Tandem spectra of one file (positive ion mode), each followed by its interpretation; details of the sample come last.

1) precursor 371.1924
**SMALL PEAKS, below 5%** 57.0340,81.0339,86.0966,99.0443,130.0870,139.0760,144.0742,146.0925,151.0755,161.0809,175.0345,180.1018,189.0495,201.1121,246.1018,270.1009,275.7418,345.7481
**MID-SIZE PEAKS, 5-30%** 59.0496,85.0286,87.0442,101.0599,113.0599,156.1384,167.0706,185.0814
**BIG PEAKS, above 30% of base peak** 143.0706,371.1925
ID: Best ion formula, uncertain: C16H27N4O6+. A better scan would help confirm this. It comes off at 95 s.
Annotated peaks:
  59.0496 = C3H7O+
  81.0339 = C5H5O+
  85.0286 = C4H5O2+
  87.0442 = C4H7O2+
  101.0599 = C5H9O2+
  113.0599 = C6H9O2+
  143.0706 = C7H11O3+
  151.0755 = C9H11O2+
  156.1384 = C9H18NO+
  167.0706 = C9H11O3+
  185.0814 = C9H13O4+
  371.1925 = C16H27N4O6+ precursor

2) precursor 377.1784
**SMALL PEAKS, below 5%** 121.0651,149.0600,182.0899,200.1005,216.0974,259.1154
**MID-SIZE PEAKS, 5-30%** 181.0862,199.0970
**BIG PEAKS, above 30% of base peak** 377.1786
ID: Ranked ion formulas (unconfirmed): C21H29O4S+ (score 0.51, explains 87%); C15H30NaO9+ (score 0.37, explains 87%). The first would be C21H28O4S as [M+H]+. If C21H29O4S+: assigned ions: 199.0970 C10H15O4+, 181.0862 C10H13O3+. It comes off at 97 s.

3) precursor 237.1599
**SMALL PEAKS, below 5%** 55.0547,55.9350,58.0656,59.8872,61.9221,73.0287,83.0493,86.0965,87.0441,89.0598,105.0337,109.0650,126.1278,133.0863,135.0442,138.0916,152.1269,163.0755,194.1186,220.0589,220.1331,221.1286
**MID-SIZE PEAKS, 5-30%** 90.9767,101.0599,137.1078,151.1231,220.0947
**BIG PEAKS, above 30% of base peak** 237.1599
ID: Best ion formula, uncertain: C13H21N2O2+. A better scan would help confirm this. It comes off at 94 s.
Annotated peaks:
  55.0547 = C4H7+
  58.0656 = C3H8N+
  73.0287 = C3H5O2+
  83.0493 = C5H7O+
  86.0965 = C5H12N+
  87.0441 = C4H7O2+
  101.0599 = C5H9O2+
  105.0337 = C7H5O+
  109.0650 = C7H9O+
  126.1278 = C8H16N+
  135.0442 = C8H7O2+
  137.1078 = C8H13N2+
  138.0916 = C8H12NO+ (loss of C5H9NO)
  151.1231 = C9H15N2+ (loss of C4H6O2)
  163.0755 = C10H11O2+ (loss of C3H10N2)
  194.1186 = C11H16NO2+ (loss of C2H5N)
  220.1331 = C13H18NO2+ (loss of NH3)
  221.1286 = C12H17N2O2+ (loss of CH4)
  237.1599 = C13H21N2O2+ precursor

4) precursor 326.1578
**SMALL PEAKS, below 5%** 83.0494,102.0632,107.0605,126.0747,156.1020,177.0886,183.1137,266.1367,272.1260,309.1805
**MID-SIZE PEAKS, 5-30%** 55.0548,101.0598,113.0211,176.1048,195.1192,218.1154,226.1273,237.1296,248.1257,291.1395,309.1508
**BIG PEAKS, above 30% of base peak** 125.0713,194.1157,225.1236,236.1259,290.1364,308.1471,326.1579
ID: Best ion formula, uncertain: C14H25NNaO6+. It comes off at 97 s.
Candidates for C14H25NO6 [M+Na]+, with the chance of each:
  CC(C)CC1CC(=O)N(CC2(O)OCC(O)C(O)C2O)C1 0.16
  CC(C)CC1CCN(CC2(O)OCC(O)C(O)C2O)C1=O 0.04
  none of these 0.80
Annotated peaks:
  55.0548 = C4H7+
  83.0494 = C5H7O+
  101.0598 = C5H9O2+
  113.0211 = C3H6NaO3+
  176.1048 = C9H15NNaO+
  194.1157 = C9H17NNaO2+
  218.1154 = C11H17NNaO2+
  236.1259 = C11H19NNaO3+ (loss of C3H6O3)
  248.1257 = C12H19NNaO3+ (loss of C2H6O3)
  266.1367 = C12H21NNaO4+ (loss of C2H4O2)
  308.1471 = C14H23NNaO5+ (loss of H2O)
  326.1579 = C14H25NNaO6+ precursor

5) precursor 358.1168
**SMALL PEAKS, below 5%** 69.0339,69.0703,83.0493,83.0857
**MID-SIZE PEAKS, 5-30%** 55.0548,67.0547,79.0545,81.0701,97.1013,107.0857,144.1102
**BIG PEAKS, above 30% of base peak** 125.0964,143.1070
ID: Ranked ion formulas (unconfirmed): C12H24NO9S+ (score 0.63, explains 88%). If C12H24NO9S+: peaks explained: 143.1070 C8H15O2+, 125.0964 C8H13O+, 107.0857 C8H11+, 97.1013 C7H13+, 81.0701 C6H9+, 79.0545 C6H7+, 69.0703 C5H9+, 67.0547 C5H7+, 55.0548 C4H7+. It comes off at 95 s.

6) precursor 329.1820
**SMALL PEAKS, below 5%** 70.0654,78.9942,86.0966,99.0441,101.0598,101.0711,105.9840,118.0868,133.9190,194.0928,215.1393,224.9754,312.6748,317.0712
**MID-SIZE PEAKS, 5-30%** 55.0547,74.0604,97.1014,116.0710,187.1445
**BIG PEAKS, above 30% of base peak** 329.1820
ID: Best ion formula, uncertain: C14H25N4O5+. A better scan would help confirm this. It comes off at 106 s.
Candidates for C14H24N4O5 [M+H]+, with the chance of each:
  CC(N)C(=O)NC(C)C(=O)NC(C)C(=O)N1CCCC1C(=O)O 0.22
  Asn-Val-Pro, CC(C)C(NC(=O)C(N)CC(N)=O)C(=O)N1CCCC1C(=O)O 0.05
  none of these 0.73
Annotated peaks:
  55.0547 = C4H7+
  70.0654 = C4H8N+
  74.0604 = C3H8NO+
  86.0966 = C5H12N+
  97.1014 = C7H13+
  99.0441 = C5H7O2+
  101.0598 = C5H9O2+
  101.0711 = C4H9N2O+
  116.0710 = C5H10NO2+
  118.0868 = C5H12NO2+
  187.1445 = C9H19N2O2+
  194.0928 = C9H12N3O2+
  215.1393 = C10H19N2O3+
  329.1820 = C14H25N4O5+ precursor

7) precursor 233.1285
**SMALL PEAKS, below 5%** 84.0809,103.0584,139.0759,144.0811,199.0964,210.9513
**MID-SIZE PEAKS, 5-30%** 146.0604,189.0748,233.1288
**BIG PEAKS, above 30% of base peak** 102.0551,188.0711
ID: Likely 2-(dimethylamino)-3-(1H-indol-3-yl)propanoic acid, CN(C)C(Cc1c[nH]c2ccccc12)C(=O)O (C13H16N2O2, [M+H]+). It comes off at 100 s.
Candidates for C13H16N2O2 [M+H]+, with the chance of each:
  2-(dimethylamino)-3-(1H-indol-3-yl)propanoic acid, CN(C)C(Cc1c[nH]c2ccccc12)C(=O)O 0.78
  none of these 0.22
Annotated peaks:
  102.0551 = C4H8NO2+ (piece *C(C(=O)O)N(C)C)
  144.0811 = C10H10N+ (loss of C3H7NO2)
  146.0604 = C9H8NO+ (loss of C4H9NO)
  188.0711 = C11H10NO2+ (loss of C2H7N)
  233.1288 = C13H17N2O2+ precursor

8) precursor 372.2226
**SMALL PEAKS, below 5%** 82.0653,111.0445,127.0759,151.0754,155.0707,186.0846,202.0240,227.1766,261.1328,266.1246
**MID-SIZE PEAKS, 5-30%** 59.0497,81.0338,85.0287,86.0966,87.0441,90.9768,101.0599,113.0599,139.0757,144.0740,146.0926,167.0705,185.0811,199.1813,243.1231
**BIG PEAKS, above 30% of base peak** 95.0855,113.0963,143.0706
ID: Best ion formula, uncertain: C15H34NO9+. It comes off at 96 s.
Candidates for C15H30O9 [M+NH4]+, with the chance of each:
  CC(O)COCC1OC(O)C(OCC(C)O)C(OCC(C)O)C1O 0.14
  none of these 0.86
Annotated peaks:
  59.0497 = C3H7O+
  81.0338 = C5H5O+
  85.0287 = C4H5O2+
  87.0441 = C4H7O2+
  95.0855 = C7H11+
  101.0599 = C5H9O2+
  113.0599 = C6H9O2+
  113.0963 = C7H13O+
  127.0759 = C7H11O2+
  139.0757 = C8H11O2+
  143.0706 = C7H11O3+
  167.0705 = C9H11O3+
  185.0811 = C9H13O4+
  243.1231 = C12H19O5+

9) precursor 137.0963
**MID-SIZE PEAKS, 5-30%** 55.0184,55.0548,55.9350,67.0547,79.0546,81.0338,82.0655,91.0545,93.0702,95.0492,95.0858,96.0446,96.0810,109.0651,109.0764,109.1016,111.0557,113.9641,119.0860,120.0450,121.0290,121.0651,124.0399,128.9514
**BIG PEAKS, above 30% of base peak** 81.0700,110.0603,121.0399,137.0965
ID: Best ion formula, uncertain: C9H13O+. It comes off at 101 s.

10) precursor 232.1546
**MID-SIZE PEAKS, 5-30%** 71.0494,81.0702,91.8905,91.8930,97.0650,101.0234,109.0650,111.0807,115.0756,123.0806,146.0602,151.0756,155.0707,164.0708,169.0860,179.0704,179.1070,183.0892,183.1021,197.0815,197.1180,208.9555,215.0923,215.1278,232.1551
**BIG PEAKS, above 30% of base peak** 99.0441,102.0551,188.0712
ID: Best ion formula, uncertain: C11H22NO4+. It comes off at 105 s.
Annotated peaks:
  71.0494 = C4H7O+
  81.0702 = C6H9+
  97.0650 = C6H9O+
  99.0441 = C5H7O2+
  101.0234 = C4H5O3+
  109.0650 = C7H9O+
  111.0807 = C7H11O+
  115.0756 = C6H11O2+
  123.0806 = C8H11O+
  151.0756 = C9H11O2+ (loss of C2H11NO2)
  155.0707 = C8H11O3+ (loss of C3H11NO)
  169.0860 = C9H13O3+ (loss of C2H9NO)
  179.1070 = C11H15O2+ (loss of 2 H2O + NH3)
  183.1021 = C10H15O3+ (loss of CH7NO)
  197.1180 = C11H17O3+ (loss of H2O + NH3)
  215.1278 = C11H19O4+ (loss of NH3)
  232.1551 = C11H22NO4+ precursor

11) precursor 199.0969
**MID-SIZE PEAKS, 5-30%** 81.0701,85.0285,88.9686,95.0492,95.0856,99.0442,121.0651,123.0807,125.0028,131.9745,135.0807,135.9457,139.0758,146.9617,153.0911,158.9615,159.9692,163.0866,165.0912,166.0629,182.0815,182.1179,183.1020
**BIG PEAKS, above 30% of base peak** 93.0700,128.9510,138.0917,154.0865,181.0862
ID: Ion C10H15O4+, likely [M+H]+ of C10H14O4; structure open. It comes off at 98 s.

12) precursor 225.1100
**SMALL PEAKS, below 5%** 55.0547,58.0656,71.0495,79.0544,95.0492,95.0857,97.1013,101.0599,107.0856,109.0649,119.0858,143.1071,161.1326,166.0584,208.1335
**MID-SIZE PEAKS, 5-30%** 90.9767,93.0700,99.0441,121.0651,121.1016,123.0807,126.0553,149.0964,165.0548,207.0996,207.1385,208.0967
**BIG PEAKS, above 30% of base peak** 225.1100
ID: Ion C10H18NaO4+, likely [M+Na]+ of C10H18O4; structure open. It comes off at 99 s.
Annotated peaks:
  55.0547 = C4H7+
  71.0495 = C4H7O+
  79.0544 = C6H7+
  93.0700 = C7H9+
  95.0492 = C6H7O+
  95.0857 = C7H11+
  97.1013 = C7H13+
  99.0441 = C5H7O2+
  101.0599 = C5H9O2+
  107.0856 = C8H11+
  109.0649 = C7H9O+
  119.0858 = C9H11+
  121.0651 = C8H9O+
  121.1016 = C9H13+
  123.0807 = C8H11O+
  143.1071 = C8H15O2+ (loss of C2H3NaO2)
  149.0964 = C10H13O+ (loss of H5NaO3)
  207.0996 = C10H16NaO3+ (loss of H2O)
  225.1100 = C10H18NaO4+ precursor

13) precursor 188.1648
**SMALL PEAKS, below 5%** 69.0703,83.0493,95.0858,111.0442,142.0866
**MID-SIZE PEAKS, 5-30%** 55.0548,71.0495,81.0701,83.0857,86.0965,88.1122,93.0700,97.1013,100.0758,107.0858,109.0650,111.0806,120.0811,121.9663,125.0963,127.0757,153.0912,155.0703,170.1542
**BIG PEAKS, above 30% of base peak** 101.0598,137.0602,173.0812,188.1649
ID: Ion C10H22NO2+, likely [M+H]+ of C10H21NO2; structure open. It comes off at 98 s.
Candidates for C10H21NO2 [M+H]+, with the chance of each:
  5-(3-methylbutylamino)pentanoic acid, CC(C)CCNCCCCC(=O)O 0.06
  5-(pentylamino)pentanoic acid, CCCCCNCCCCC(=O)O 0.04
  none of these 0.90
Annotated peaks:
  55.0548 = C4H7+
  69.0703 = C5H9+
  71.0495 = C4H7O+
  81.0701 = C6H9+
  83.0493 = C5H7O+
  83.0857 = C6H11+
  86.0965 = C5H12N+
  88.1122 = C5H14N+
  93.0700 = C7H9+ (loss of C3H13NO2)
  95.0858 = C7H11+ (loss of C3H11NO2)
  97.1013 = C7H13+ (loss of C3H9NO2)
  100.0758 = C5H10NO+ (loss of C5H12O)
  101.0598 = C5H9O2+ (loss of C5H13N)
  107.0858 = C8H11+ (loss of C2H11NO2)
  111.0806 = C7H11O+ (loss of C3H11NO)
  125.0963 = C8H13O+ (loss of C2H9NO)
  170.1542 = C10H20NO+ (loss of H2O)
  188.1649 = C10H22NO2+ precursor

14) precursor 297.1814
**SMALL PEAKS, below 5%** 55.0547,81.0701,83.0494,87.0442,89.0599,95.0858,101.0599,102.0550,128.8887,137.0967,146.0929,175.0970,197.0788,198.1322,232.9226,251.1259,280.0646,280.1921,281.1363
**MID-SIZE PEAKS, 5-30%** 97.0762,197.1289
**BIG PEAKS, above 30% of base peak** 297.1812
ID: Best ion formula, uncertain: C15H25N2O4+. It comes off at 106 s.
Annotated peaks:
  55.0547 = C4H7+
  81.0701 = C6H9+
  83.0494 = C5H7O+
  87.0442 = C4H7O2+
  95.0858 = C7H11+
  97.0762 = C5H9N2+
  101.0599 = C5H9O2+
  102.0550 = C4H8NO2+
  137.0967 = C9H13O+
  175.0970 = C8H15O4+
  197.1289 = C10H17N2O2+
  297.1812 = C15H25N2O4+ precursor

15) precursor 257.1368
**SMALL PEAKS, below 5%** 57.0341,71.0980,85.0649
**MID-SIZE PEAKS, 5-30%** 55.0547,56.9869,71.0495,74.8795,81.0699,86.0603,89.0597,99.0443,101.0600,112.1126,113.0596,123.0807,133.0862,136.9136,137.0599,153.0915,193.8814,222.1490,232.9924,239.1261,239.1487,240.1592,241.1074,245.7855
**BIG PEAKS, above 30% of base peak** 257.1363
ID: Best ion formula, uncertain: C11H22NaO5+. A better scan would help confirm this. It comes off at 104 s.
Annotated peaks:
  55.0547 = C4H7+
  57.0341 = C3H5O+
  71.0495 = C4H7O+
  81.0699 = C6H9+
  85.0649 = C5H9O+
  89.0597 = C4H9O2+
  99.0443 = C5H7O2+
  101.0600 = C5H9O2+
  113.0596 = C6H9O2+
  123.0807 = C8H11O+
  133.0862 = C6H13O3+
  137.0599 = C8H9O2+
  153.0915 = C9H13O2+
  239.1261 = C11H20NaO4+ (loss of H2O)
  257.1363 = C11H22NaO5+ precursor

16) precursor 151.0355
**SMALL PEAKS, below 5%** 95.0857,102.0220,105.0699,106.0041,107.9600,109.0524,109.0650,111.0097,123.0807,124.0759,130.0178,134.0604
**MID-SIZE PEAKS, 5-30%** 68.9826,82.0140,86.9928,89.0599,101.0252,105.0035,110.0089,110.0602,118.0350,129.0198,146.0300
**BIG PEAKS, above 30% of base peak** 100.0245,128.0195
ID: Probably not a sample metabolite as such: magnesium adduct ion, MgC5H7N2O2+. It comes off at 106 s.

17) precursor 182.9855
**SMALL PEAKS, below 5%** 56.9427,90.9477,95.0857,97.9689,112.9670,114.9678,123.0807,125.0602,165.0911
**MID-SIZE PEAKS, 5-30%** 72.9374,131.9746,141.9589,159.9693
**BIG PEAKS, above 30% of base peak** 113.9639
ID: Likely inorganic or metal-containing ion. It comes off at 97 s.

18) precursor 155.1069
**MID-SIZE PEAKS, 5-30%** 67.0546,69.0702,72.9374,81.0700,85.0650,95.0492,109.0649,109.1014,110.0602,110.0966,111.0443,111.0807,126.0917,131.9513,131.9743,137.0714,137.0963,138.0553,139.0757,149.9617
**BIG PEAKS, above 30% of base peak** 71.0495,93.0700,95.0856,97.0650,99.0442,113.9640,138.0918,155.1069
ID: Ion C9H15O2+, likely [M+H]+ of C9H14O2; structure open. It comes off at 104 s.
Annotated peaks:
  67.0546 = C5H7+ (loss of C4H8O2)
  69.0702 = C5H9+ (loss of C4H6O2)
  71.0495 = C4H7O+ (loss of C5H8O)
  81.0700 = C6H9+ (loss of C3H6O2)
  85.0650 = C5H9O+ (loss of C4H6O)
  93.0700 = C7H9+ (loss of C2H6O2)
  95.0492 = C6H7O+ (loss of C3H8O)
  95.0856 = C7H11+ (loss of C2H4O2)
  97.0650 = C6H9O+ (loss of C3H6O)
  99.0442 = C5H7O2+ (loss of C4H8)
  109.0649 = C7H9O+ (loss of C2H6O)
  109.1014 = C8H13+ (loss of CH2O2)
  111.0443 = C6H7O2+ (loss of C3H8)
  111.0807 = C7H11O+ (loss of C2H4O)
  137.0963 = C9H13O+ (loss of H2O)
  139.0757 = C8H11O2+ (loss of CH4)
  155.1069 = C9H15O2+ precursor

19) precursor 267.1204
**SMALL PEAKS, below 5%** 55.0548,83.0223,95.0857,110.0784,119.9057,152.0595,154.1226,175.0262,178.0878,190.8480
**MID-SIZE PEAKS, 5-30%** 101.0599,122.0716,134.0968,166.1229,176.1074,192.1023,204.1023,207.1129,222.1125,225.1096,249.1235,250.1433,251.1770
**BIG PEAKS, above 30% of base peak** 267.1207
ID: Losses from the precursor: C2H2O to 225.1096. Small ions: 134.0968 C9H12N+, 122.0716 C6H8N3+, 101.0599 C5H9O2+, 95.0857 C7H11+, 55.0548 C4H7+. It comes off at 103 s.

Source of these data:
Source: Homo sapiens
Acquired on: Q Exactive
Study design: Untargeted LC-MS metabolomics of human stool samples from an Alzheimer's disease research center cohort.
Material: stool
Title: U19 Stanford ADRC Samples
Tags: metabolomics, stool samples
